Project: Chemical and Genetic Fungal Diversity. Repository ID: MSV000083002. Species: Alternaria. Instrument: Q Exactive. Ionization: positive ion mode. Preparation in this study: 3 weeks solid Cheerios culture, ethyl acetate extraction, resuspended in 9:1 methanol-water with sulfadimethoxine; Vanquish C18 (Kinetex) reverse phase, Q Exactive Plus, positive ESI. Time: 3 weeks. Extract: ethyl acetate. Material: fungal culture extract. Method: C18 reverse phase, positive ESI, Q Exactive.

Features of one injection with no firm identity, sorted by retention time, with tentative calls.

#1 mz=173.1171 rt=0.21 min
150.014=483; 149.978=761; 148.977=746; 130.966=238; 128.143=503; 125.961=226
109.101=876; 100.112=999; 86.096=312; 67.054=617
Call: Neutral losses: CH2O2 + H2O to 109.101. Small ions: 109.101 C8H13+, 100.112 C6H14N+, 67.054 C5H7+.

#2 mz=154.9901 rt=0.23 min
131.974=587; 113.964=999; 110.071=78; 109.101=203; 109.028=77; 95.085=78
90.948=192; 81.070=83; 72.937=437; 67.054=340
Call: Probably not a sample metabolite as such: iron adduct ion, FeC4H7N2O+. Estimated probability 0.95.

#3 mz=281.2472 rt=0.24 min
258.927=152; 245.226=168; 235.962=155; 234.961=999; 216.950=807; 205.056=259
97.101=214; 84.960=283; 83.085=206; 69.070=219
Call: Ion formula C18H33O2+; adduct and structure open. Some main peaks are unassigned, so the spectrum may be mixed.

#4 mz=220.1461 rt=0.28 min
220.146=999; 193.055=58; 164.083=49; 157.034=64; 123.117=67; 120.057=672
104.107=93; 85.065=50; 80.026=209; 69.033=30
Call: C11H23ClNO+; most likely C11H22ClNO as [M+H]+. No structure assigned. Estimated probability 0.73.
Peak assignments: m/z 220.146 precursor; m/z 164.083 C7H15ClNO+ (loss of C4H8); m/z 123.117 C9H15+ (loss of C2H8ClNO); m/z 120.057 C5H11ClN+; m/z 104.107 C5H14NO+; m/z 85.065 C5H9O+; m/z 80.026 C2H7ClN+; m/z 69.033 C4H5O+
Structure candidates for C11H22ClNO [M+H]+, most likely first: CC1(C)CC(O)CC(C)(C)N1CCCl (in silico) (16%); something else (84%)

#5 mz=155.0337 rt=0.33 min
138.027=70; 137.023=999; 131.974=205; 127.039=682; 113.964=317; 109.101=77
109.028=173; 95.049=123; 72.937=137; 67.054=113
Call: C7H7O4+; most likely C7H6O4 as [M+H]+. No structure assigned. Estimated probability 0.87.
Peak assignments: m/z 137.023 C7H5O3+ (loss of H2O); m/z 127.039 C6H7O3+ (loss of CO); m/z 109.028 C6H5O2+ (loss of CH2O2); m/z 67.054 C5H7+ (loss of C2O4)

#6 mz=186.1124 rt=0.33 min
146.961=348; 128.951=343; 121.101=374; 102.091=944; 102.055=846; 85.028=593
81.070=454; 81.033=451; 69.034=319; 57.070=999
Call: C9H16NO3+; most likely C9H15NO3 as [M+H]+. No structure assigned. Estimated probability 0.79.
Peak assignments: m/z 102.091 C5H12NO+ (loss of C4H4O2); m/z 102.055 C4H8NO2+ (loss of C5H8O); m/z 85.028 C4H5O2+; m/z 81.070 C6H9+; m/z 81.033 C5H5O+; m/z 69.034 C4H5O+; m/z 57.070 C4H9+
Structure candidates for C9H15NO3 [M+H]+, most likely first: CC(=O)CC(=O)NC(=O)CC(C)C (in silico) (7%); 2-methyl-N-(3-oxobutanoyl)butanamide, CCC(C)C(=O)NC(=O)CC(C)=O (6%); N-(3-oxobutanoyl)pentanamide, CCCCC(=O)NC(=O)CC(C)=O (4%); something else (83%)

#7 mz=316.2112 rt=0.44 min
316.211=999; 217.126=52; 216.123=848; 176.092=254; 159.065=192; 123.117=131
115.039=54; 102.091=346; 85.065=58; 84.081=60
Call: Tentatively COC(=O)CCC(=O)OCCN1C(C)(C)CC(O)CC1(C)C (C16H29NO5, [M+H]+). Estimated probability 0.64.
Peak assignments: m/z 316.211 precursor; m/z 216.123 C10H18NO4+; m/z 176.092 C7H14NO4+; m/z 159.065 C7H11O4+; m/z 123.117 C9H15+; m/z 115.039 C5H7O3+; m/z 102.091 C5H12NO+; m/z 85.065 C5H9O+; m/z 84.081 C5H10N+
Structure candidates for C16H29NO5 [M+H]+, most likely first: COC(=O)CCC(=O)OCCN1C(C)(C)CC(O)CC1(C)C (64%); C=C(CC(=O)OC)OOCCN1C(C)(C)CC(O)CC1(C)C (6%); COC(=O)CCC(=O)OCCN1C(C)(C)CCC(O)C1(C)C (3%); something else (27%)

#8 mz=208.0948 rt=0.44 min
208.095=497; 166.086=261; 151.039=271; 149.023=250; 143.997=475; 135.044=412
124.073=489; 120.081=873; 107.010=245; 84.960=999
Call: Tentative composition C9H15NNaO3+. This ion alone may not settle the call. Estimated probability 0.53.
Peak assignments: m/z 208.095 precursor; m/z 166.086 C9H12NO2+ (loss of H3NaO); m/z 135.044 C8H7O2+ (loss of CH8NNaO); m/z 124.073 C5H11NNaO+ (loss of C4H4O2); m/z 120.081 C8H10N+ (loss of CH5NaO3); m/z 107.010 C4H4NaO2+

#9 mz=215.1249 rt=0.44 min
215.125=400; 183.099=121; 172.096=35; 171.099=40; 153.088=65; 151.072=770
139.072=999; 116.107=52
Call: Tentatively 2-N,4-N-bis(methoxymethyl)-1,3,5-triazine-2,4,6-triamine, COCNc1nc(N)nc(NCOC)n1 (C7H14N6O2, [M+H]+). Estimated probability 0.67.
Peak assignments: m/z 215.125 precursor; m/z 183.099 C6H11N6O+ (loss of CH4O)
Structure candidates for C7H14N6O2 [M+H]+, most likely first: 2-N,4-N-bis(methoxymethyl)-1,3,5-triazine-2,4,6-triamine, COCNc1nc(N)nc(NCOC)n1 (67%); 2-N,2-N-bis(methoxymethyl)-1,3,5-triazine-2,4,6-triamine, COCN(COC)c1nc(N)nc(N)n1 (10%); something else (23%)

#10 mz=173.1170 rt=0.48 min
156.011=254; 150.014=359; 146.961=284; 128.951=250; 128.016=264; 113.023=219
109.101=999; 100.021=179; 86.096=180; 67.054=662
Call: Neutral losses: CH2O2 + H2O to 109.101. Small ions: 109.101 C8H13+, 67.054 C5H7+.

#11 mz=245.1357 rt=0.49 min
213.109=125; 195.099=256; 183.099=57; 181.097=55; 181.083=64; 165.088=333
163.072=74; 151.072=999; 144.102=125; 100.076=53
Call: Neutral losses: CH4O to 213.109. Small ions: 100.076 C5H10NO+.

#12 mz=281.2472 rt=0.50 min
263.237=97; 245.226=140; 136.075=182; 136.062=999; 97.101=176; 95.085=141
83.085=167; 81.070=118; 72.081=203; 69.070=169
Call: Ion formula C18H33O2+; adduct and structure open. Some main peaks are unassigned, so the spectrum may be mixed.

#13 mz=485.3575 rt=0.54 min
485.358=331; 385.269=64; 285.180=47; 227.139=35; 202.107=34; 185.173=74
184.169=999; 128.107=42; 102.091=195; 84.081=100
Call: Tentative composition C26H49N2O6+. Estimated probability 0.50.
Peak assignments: m/z 485.358 precursor; m/z 385.269 C20H37N2O5+; m/z 285.180 C14H25N2O4+; m/z 184.169 C11H22NO+; m/z 128.107 C7H14NO+; m/z 102.091 C5H12NO+; m/z 84.081 C5H10N+
Structure candidates for C26H48N2O6 [M+H]+, most likely first: CC1(C)CC(O)CC(C)(C)N1CCOC(=O)CCC(=O)OCCN1C(C)(C)CC(O)CC1(C)C (in silico) (16%); something else (84%)

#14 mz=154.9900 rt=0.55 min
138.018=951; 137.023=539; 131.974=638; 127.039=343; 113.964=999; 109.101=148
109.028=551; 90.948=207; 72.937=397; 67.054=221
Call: Probably not a sample metabolite as such: iron adduct ion, FeC4H7N2O+. Estimated probability 0.92.

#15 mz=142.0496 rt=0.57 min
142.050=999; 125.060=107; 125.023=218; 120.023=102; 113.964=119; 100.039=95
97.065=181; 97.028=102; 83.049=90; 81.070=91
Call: Ion formula C6H8NO3+; adduct and structure open. A better scan would help confirm this.

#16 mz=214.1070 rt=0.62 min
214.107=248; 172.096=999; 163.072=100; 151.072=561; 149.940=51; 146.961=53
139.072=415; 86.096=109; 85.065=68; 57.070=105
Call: C10H16NO4+; most likely C10H15NO4 as [M+H]+. No structure assigned. Estimated probability 0.87.
Peak assignments: m/z 214.107 precursor; m/z 172.096 C8H14NO3+ (loss of C2H2O); m/z 86.096 C5H12N+; m/z 85.065 C5H9O+; m/z 57.070 C4H9+

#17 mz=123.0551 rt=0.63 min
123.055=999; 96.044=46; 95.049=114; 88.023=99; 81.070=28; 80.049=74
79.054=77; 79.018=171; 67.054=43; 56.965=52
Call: [M+H]+ of C6H6N2O, probably Nicotinamide, NC(=O)c1cccnc1.

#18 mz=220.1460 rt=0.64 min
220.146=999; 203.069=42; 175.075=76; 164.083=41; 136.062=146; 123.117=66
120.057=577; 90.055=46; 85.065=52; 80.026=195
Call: C11H23ClNO+; most likely C11H22ClNO as [M+H]+. No structure assigned. Estimated probability 0.83.
Peak assignments: m/z 220.146 precursor; m/z 164.083 C7H15ClNO+ (loss of C4H8); m/z 123.117 C9H15+ (loss of C2H8ClNO); m/z 120.057 C5H11ClN+; m/z 85.065 C5H9O+; m/z 80.026 C2H7ClN+
Structure candidates for C11H22ClNO [M+H]+, most likely first: CC1(C)CC(O)CC(C)(C)N1CCCl (in silico) (21%); something else (79%)

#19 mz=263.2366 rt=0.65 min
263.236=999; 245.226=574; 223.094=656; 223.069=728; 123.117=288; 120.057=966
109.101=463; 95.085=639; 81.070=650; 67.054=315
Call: Ion formula C18H31O+; adduct and structure open. Estimated probability 1.00.
Peak assignments: m/z 263.236 precursor; m/z 245.226 C18H29+ (loss of H2O); m/z 123.117 C9H15+; m/z 109.101 C8H13+; m/z 95.085 C7H11+; m/z 81.070 C6H9+; m/z 67.054 C5H7+

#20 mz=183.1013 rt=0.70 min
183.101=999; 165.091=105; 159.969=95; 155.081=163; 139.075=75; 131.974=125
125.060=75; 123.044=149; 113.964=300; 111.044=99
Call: C10H15O3+; most likely C10H14O3 as [M+H]+. No structure assigned.

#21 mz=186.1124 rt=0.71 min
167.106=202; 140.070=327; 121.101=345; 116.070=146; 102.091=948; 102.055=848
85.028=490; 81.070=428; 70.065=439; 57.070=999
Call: C9H16NO3+; most likely C9H15NO3 as [M+H]+. No structure assigned. Estimated probability 0.81.
Peak assignments: m/z 140.070 C7H10NO2+ (loss of C2H6O); m/z 116.070 C5H10NO2+ (loss of C4H6O); m/z 102.091 C5H12NO+ (loss of C4H4O2); m/z 102.055 C4H8NO2+ (loss of C5H8O); m/z 85.028 C4H5O2+; m/z 81.070 C6H9+; m/z 70.065 C4H8N+; m/z 57.070 C4H9+
Structure candidates for C9H15NO3 [M+H]+, most likely first: CC(=O)CC(=O)NC(=O)CC(C)C (in silico) (7%); 2-methyl-N-(3-oxobutanoyl)butanamide, CCC(C)C(=O)NC(=O)CC(C)=O (6%); N-(3-oxobutanoyl)pentanamide, CCCCC(=O)NC(=O)CC(C)=O (4%); something else (83%)

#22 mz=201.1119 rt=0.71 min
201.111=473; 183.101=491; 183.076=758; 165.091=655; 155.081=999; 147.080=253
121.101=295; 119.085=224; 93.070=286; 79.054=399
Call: C10H17O4+; most likely C10H16O4 as [M+H]+. No structure assigned. Estimated probability 0.88.
Peak assignments: m/z 201.111 precursor; m/z 183.101 C10H15O3+ (loss of H2O); m/z 165.091 C10H13O2+ (loss of 2 H2O); m/z 147.080 C10H11O+ (loss of 3 H2O); m/z 121.101 C9H13+ (loss of CH4O4); m/z 119.085 C9H11+ (loss of CH6O4); m/z 93.070 C7H9+; m/z 79.054 C6H7+

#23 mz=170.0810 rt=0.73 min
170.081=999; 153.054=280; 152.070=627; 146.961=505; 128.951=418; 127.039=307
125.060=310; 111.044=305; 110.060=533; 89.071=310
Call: C8H12NO3+; most likely C8H11NO3 as [M+H]+. No structure assigned. Estimated probability 0.90.
Peak assignments: m/z 170.081 precursor; m/z 153.054 C8H9O3+ (loss of NH3); m/z 152.070 C8H10NO2+ (loss of H2O); m/z 127.039 C6H7O3+ (loss of C2H5N); m/z 125.060 C7H9O2+ (loss of CH3NO); m/z 111.044 C6H7O2+ (loss of C2H5NO); m/z 110.060 C6H8NO+ (loss of C2H4O2)
Structure candidates for C8H11NO3 [M+H]+, most likely first: 6-hydroxydopamine, NCCc1cc(O)c(O)cc1O (7%); Norepinephrine, NCC(O)c1ccc(O)c(O)c1 (5%); 4-amino-3-(furan-2-yl)butanoic acid, NCC(CC(=O)O)c1ccco1 (3%); something else (85%)

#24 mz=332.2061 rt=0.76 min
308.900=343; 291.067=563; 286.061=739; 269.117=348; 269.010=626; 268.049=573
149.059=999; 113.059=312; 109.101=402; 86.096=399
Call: Tentative composition C16H30NO6+. A better scan would help confirm this.

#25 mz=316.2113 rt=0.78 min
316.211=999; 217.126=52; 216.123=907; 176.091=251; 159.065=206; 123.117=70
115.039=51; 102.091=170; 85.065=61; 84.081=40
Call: Tentatively COC(=O)CCC(=O)OCCN1C(C)(C)CC(O)CC1(C)C (C16H29NO5, [M+H]+). Estimated probability 0.66.
Peak assignments: m/z 316.211 precursor; m/z 216.123 C10H18NO4+; m/z 176.091 C7H14NO4+; m/z 159.065 C7H11O4+; m/z 123.117 C9H15+; m/z 115.039 C5H7O3+; m/z 102.091 C5H12NO+; m/z 85.065 C5H9O+; m/z 84.081 C5H10N+
Structure candidates for C16H29NO5 [M+H]+, most likely first: COC(=O)CCC(=O)OCCN1C(C)(C)CC(O)CC1(C)C (66%); C=C(CC(=O)OC)OOCCN1C(C)(C)CC(O)CC1(C)C (6%); COC(=O)CCC(=O)OCCN1C(C)(C)CCC(O)C1(C)C (3%); something else (25%)

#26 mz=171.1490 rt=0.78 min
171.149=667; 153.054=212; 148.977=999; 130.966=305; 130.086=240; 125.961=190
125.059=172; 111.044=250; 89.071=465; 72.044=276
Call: Tentative composition C9H19N2O+. Some main peaks are unassigned, so the spectrum may be mixed.

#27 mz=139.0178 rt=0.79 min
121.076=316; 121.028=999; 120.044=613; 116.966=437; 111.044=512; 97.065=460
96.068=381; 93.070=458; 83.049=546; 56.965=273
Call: No annotation.

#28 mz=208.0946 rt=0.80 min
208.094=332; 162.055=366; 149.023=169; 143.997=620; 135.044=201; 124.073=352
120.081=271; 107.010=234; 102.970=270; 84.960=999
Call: Tentative composition C9H15NNaO3+. This ion alone may not settle the call. Some main peaks are unassigned, so the spectrum may be mixed.

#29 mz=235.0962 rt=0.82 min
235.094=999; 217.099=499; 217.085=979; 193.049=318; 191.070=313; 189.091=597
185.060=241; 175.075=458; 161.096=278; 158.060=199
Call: Neutral losses: H2O to 217.085, C3H6 to 193.049, CH2O2 to 189.091, C2H4O2 to 175.075.

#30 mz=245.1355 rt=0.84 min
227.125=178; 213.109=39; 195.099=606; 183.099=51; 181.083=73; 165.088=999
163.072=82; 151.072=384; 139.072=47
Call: C8H17N6O3+; most likely C8H16N6O3 as [M+H]+. No structure assigned. Estimated probability 0.70.
Peak assignments: m/z 227.125 C8H15N6O2+ (loss of H2O); m/z 195.099 C7H11N6O+ (loss of CH6O2); m/z 183.099 C6H11N6O+ (loss of C2H6O2); m/z 181.083 C6H9N6O+ (loss of C2H8O2); m/z 165.088 C6H9N6+ (loss of C2H8O3); m/z 163.072 C6H7N6+ (loss of C2H10O3)
Structure candidates for C8H16N6O3 [M+H]+, most likely first: COCNc1nc(NCO)nc(NCOC)n1 (30%); COCN(COC)c1nc(N)nc(NCO)n1 (18%); something else (52%)

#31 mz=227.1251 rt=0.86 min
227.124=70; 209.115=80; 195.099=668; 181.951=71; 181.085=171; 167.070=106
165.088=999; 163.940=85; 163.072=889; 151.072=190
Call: Tentative composition C10H20NaO4+. This spectrum alone may not be enough to confirm it. Estimated probability 0.67.
Peak assignments: m/z 227.124 precursor; m/z 209.115 C10H18NaO3+ (loss of H2O); m/z 195.099 C9H16NaO3+ (loss of CH4O); m/z 165.088 C8H14NaO2+ (loss of C2H6O2); m/z 151.072 C7H12NaO2+ (loss of C3H8O2)

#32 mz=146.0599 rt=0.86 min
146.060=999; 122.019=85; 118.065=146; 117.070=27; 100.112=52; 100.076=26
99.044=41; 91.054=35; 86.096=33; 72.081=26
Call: Ion formula C9H8NO+; adduct and structure open.

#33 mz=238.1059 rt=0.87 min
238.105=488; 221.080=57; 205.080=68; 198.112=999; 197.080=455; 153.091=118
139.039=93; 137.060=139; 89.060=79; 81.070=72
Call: Tentative composition C12H16NO4+. Estimated probability 0.64.
Peak assignments: m/z 238.105 precursor; m/z 221.080 C12H13O4+ (loss of NH3); m/z 197.080 C10H13O4+ (loss of C2H3N); m/z 153.091 C9H13O2+ (loss of C3H3NO2); m/z 139.039 C7H7O3+ (loss of C5H9NO); m/z 137.060 C8H9O2+; m/z 89.060 C4H9O2+; m/z 81.070 C6H9+

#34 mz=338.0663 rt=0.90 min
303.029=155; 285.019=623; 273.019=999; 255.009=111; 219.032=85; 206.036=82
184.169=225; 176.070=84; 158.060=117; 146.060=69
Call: C12H18Cl2N3O4+; most likely C12H14Cl2N2O4 as [M+NH4]+. No structure assigned. Class: Benzene and substituted derivatives. Estimated probability 0.86.
Peak assignments: m/z 303.029 C12H13Cl2N2O3+ (loss of H2O + NH3); m/z 285.019 C12H11Cl2N2O2+ (loss of 2 H2O + NH3); m/z 273.019 C11H11Cl2N2O2+ (loss of CH7NO2); m/z 255.009 C11H9Cl2N2O+ (loss of CH9NO3); m/z 219.032 C11H8ClN2O+; m/z 206.036 C11H9ClNO+; m/z 176.070 C10H10NO2+; m/z 158.060 C10H8NO+; m/z 146.060 C9H8NO+
Structure candidates for C12H14Cl2N2O4 [M+NH4]+, most likely first: NC(=O)c1ccc(C(O)C(CO)NC(=O)C(Cl)Cl)cc1 (18%); O=CNc1ccc(C(O)C(CO)NC(=O)C(Cl)Cl)cc1 (in silico) (12%); something else (70%)
